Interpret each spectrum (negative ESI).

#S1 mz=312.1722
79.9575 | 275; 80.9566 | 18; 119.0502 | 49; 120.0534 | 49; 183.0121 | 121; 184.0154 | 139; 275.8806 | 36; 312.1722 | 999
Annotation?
C17H27O3S-; most likely C17H28O3S as [M-H]-. No structure assigned. Class: Benzene and substituted derivatives. What was isolated is the M+1 isotope of that ion. RT 80 s. CE 77.

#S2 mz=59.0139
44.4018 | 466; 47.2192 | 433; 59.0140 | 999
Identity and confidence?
The ion is C2H3O2-. A better scan would help confirm this. RT 83 s. CE 77.

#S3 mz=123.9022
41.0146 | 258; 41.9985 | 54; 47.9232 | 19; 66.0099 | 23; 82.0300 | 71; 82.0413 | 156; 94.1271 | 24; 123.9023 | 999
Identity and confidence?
No annotation. RT 78 s. CE 77.

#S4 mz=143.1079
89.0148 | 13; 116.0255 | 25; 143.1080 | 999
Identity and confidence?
The ion is C8H15O2-. RT 83 s. CE 77.

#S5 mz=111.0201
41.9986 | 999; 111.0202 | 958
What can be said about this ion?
The ion is C4H3N2O2-. A better scan would help confirm this. RT 78 s. CE 77.
Peak formulas, by exact mass: 41.9986 CNO- (loss of C3H3NO) | 111.0202 precursor

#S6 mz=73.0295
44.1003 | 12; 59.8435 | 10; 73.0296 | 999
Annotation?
The ion is C3H5O2-. A better scan would help confirm this. RT 77 s. CE 77.

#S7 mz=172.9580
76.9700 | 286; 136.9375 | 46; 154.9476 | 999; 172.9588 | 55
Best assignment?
Ion formula probably C2H5O5S2-. A better scan would help confirm this. RT 78 s. CE 77.
Peak formulas, by exact mass: 76.9700 CHO2S- (loss of CH4O3S) | 136.9375 C2HO3S2- (loss of 2 H2O) | 154.9476 C2H3O4S2- (loss of H2O) | 172.9588 precursor

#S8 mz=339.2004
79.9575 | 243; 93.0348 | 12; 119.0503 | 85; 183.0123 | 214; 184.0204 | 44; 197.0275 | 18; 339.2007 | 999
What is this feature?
Probably not a sample metabolite as such: calcium adduct ion, CaC13H35N2O3S-. RT 82 s. CE 77.

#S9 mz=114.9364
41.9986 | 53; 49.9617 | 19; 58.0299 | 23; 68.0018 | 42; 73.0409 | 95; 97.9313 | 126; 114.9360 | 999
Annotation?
No annotation. The spectrum may be mixed. RT 85 s. CE 77.

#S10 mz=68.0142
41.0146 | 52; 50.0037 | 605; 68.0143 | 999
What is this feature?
C3H2NO-; most likely C3H3NO as [M-H]-. No structure assigned. RT 84 s. CE 77.
Peak formulas, by exact mass: 50.0037 C3N- (loss of H2O) | 68.0143 precursor

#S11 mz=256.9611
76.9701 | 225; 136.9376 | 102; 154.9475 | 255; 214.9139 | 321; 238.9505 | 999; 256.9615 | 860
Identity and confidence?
Likely inorganic or metal-containing ion. RT 76 s. CE 77.

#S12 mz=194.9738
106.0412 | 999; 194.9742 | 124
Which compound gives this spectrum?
Likely inorganic or metal-containing ion. A better scan would help confirm this. RT 82 s. CE 77.

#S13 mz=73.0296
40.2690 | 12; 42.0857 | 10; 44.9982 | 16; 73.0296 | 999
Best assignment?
The ion is C3H5O2-. A better scan would help confirm this. RT 85 s. CE 77.

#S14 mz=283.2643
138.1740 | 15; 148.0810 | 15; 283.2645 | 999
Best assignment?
Ion formula probably C18H35O2-. A better scan would help confirm this. RT 77 s. CE 77.

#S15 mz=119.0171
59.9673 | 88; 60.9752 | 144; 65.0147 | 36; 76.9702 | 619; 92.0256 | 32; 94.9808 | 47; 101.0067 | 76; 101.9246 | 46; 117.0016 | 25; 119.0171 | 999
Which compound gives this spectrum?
Likely inorganic or metal-containing ion. RT 79 s. CE 77.

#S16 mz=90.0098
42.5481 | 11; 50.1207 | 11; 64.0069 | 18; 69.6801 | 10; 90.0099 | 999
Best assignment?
Ion formula probably C4N3-. A better scan would help confirm this. RT 84 s. CE 77.

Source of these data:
MS platform: Thermo Orbitrap Exploris 240
Run type: pooled QC
Sample metadata: material: Bacterial cells
Study: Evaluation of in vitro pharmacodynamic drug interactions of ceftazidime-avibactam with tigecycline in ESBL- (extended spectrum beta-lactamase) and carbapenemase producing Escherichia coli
